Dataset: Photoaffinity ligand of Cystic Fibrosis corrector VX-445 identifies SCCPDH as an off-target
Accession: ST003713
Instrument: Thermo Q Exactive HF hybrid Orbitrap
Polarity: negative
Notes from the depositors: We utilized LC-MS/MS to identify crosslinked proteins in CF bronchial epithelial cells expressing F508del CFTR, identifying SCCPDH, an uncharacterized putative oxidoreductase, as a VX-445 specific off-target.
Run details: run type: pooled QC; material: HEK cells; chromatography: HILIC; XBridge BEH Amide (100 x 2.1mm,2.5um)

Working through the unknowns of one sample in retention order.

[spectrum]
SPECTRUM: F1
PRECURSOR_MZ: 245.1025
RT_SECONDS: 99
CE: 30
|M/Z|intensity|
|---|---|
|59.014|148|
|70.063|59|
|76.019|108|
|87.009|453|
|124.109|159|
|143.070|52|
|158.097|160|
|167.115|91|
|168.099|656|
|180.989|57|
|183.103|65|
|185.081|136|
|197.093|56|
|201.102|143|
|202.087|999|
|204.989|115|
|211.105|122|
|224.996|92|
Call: No confident formula. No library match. The spectrum may be mixed.

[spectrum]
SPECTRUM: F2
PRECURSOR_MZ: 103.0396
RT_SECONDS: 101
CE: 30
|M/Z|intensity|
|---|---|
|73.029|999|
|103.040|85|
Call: Ion formula C4H7O3-; adduct and structure open. This scan alone may not settle the call. Estimated probability 0.96.
Fragment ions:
  73.029 C3H5O2- (CH2O lost)
  103.040 C4H7O3- precursor

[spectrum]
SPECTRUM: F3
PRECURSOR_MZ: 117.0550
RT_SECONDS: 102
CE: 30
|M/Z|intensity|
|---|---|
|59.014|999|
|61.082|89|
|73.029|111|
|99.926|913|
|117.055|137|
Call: Ion C5H9O3-, likely [M-H]- of C5H10O3; structure open. Estimated probability 0.73. The spectrum may be mixed.
Fragment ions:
  59.014 C2H3O2- (C3H6O lost)
  73.029 C3H5O2- (C2H4O lost)
  117.055 C5H9O3- precursor
Possible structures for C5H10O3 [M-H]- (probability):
  3-hydroxyisovaleric acid, CC(C)(O)CC(=O)O 0.16
  4-hydroxy-3-methoxybutan-2-one, COC(CO)C(C)=O 0.05
  none of these 0.79

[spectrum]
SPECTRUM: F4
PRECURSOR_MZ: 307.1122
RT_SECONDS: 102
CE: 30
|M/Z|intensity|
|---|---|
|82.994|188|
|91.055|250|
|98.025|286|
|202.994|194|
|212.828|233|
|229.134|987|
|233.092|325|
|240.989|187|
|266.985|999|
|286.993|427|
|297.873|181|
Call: Ion formula C15H19N2O3S-; adduct and structure open.

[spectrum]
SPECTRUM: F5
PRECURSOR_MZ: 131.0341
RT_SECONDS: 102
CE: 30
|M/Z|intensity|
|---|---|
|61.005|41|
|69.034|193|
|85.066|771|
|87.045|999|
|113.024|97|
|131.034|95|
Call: [M-H]- of C5H8O4; best candidate, uncertain: Glutaric acid, O=C(O)CCCC(=O)O. Estimated probability 0.63. The spectrum may be mixed.
Fragment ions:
  69.034 C4H5O- (CH2O3 lost)
  87.045 C4H7O2- (CO2 lost)
  113.024 C5H5O3- (H2O lost)
  131.034 C5H7O4- precursor
Possible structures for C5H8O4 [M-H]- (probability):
  Glutaric acid, O=C(O)CCCC(=O)O 0.63
  Methylsuccinic acid, CC(CC(=O)O)C(=O)O 0.04
  2-hydroxy-2-methyl-3-oxobutanoic acid, CC(=O)C(C)(O)C(=O)O 0.03
  none of these 0.30

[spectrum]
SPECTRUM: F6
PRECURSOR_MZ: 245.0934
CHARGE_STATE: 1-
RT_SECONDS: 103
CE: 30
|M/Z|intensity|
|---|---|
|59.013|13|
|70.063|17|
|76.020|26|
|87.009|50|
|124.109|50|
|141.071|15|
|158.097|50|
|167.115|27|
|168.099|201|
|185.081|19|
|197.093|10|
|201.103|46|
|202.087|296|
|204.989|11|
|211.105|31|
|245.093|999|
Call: Ion C13H13N2O3-, likely [M-H]- of C13H14N2O3; structure open. Estimated probability 0.82.
Fragment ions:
  59.013 C2H3O2-
  87.009 C3H3O3-
  141.071 C11H9-
  158.097 C11H12N- (C2HNO3 lost)
  201.103 C12H13N2O- (CO2 lost)
  202.087 C12H12NO2- (HNCO lost)
  245.093 C13H13N2O3- precursor

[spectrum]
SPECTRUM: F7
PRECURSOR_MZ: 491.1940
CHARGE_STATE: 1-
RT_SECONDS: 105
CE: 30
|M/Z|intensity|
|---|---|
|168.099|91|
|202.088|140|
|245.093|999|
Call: Possibly a dimer of the ion at 245.093. Tentative formulas, best first: C26H27N4O6-, score 0.09. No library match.

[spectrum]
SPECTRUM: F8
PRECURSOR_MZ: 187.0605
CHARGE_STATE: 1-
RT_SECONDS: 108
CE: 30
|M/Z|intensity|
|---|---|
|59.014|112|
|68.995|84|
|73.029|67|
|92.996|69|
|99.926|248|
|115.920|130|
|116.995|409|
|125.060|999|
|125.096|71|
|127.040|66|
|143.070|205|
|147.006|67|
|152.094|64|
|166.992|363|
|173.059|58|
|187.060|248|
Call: Ion C8H11O5-, likely [M-H]- of C8H12O5; structure open. Estimated probability 0.74.
Fragment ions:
  59.014 C2H3O2-
  73.029 C3H5O2-
  125.060 C7H9O2- (CH2O3 lost)
  127.040 C6H7O3- (C2H4O2 lost)
  143.070 C7H11O3- (CO2 lost)
  187.060 C8H11O5- precursor

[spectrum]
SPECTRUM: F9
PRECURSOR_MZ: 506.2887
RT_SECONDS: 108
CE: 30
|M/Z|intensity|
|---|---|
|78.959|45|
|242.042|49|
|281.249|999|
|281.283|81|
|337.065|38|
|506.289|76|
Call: Ion C24H45NO8P-, likely [M-H]- of C24H46NO8P; structure open. Likely class: Glycerophospholipids. This scan alone may not settle the call. Estimated probability 0.92.
Fragment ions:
  78.959 O3P-
  242.042 C6H13NO7P-
  281.249 C18H33O2-
  281.283 C19H37O-
  506.289 C24H45NO8P- precursor
Possible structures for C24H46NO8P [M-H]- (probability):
  CCCCCCCCC=CCCCCCCCC(=O)OCC(COP(=O)(O)OCCN)OC=O (in silico) 0.14
  CCCCCCCCC=CCCCCCCCC(=O)OC(COC=O)COP(=O)(O)OCCN (in silico) 0.07
  none of these 0.79

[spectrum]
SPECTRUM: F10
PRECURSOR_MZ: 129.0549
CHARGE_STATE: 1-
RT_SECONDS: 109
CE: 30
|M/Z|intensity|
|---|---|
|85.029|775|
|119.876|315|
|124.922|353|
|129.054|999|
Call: Ion C6H9O3-, likely [M-H]- of C6H10O3; structure open. Estimated probability 0.77.
Fragment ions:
  85.029 C4H5O2- (C2H4O lost)
  129.054 C6H9O3- precursor
Possible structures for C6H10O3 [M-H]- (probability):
  2-Oxohexanoic acid, CCCCC(=O)C(=O)O 0.31
  4-methyl-2-oxopentanoic acid, CC(C)CC(=O)C(=O)O 0.06
  none of these 0.63

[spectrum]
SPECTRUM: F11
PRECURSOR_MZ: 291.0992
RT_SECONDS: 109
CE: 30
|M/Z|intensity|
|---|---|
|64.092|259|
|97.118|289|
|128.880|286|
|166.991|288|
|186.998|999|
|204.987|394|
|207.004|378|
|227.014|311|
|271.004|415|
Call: Tentative composition C14H15N2O5-. This ion alone may not settle the call. Some main peaks are unassigned, so the spectrum may be mixed.

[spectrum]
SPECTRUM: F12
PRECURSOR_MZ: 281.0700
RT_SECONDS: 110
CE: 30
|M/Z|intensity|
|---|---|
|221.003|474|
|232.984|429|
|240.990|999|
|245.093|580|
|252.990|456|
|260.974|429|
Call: Tentative composition C13H14ClN2O3-. This ion alone may not settle the call.

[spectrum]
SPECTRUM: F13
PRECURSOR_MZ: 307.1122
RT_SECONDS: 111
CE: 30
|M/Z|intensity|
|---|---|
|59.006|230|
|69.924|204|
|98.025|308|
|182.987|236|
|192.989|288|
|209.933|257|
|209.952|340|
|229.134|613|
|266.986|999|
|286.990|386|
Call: Ion formula C15H19N2O3S-; adduct and structure open. This scan alone may not settle the call. Some main peaks are unassigned, so the spectrum may be mixed. The spectrum may be mixed.

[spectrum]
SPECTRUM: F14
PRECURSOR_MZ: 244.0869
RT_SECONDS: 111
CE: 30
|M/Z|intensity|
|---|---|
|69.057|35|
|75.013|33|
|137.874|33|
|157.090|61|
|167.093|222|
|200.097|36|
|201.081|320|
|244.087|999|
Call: Neutral losses: HNCO to 201.081, CO2 to 200.097. No confident formula. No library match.

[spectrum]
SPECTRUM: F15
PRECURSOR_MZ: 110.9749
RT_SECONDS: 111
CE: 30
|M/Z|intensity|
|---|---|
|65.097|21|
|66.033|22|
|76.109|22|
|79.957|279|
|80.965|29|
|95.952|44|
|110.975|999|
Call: [M-H]- of CH4O4S, probably Methyl bisulfate, COS(=O)(=O)O. Likely class: Organic sulfuric acids and derivatives. Estimated probability 0.80.
Fragment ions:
  80.965 HO3S- (CH2O lost)
  110.975 CH3O4S- precursor
Possible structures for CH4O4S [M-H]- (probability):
  Methyl bisulfate, COS(=O)(=O)O 0.80
  none of these 0.20
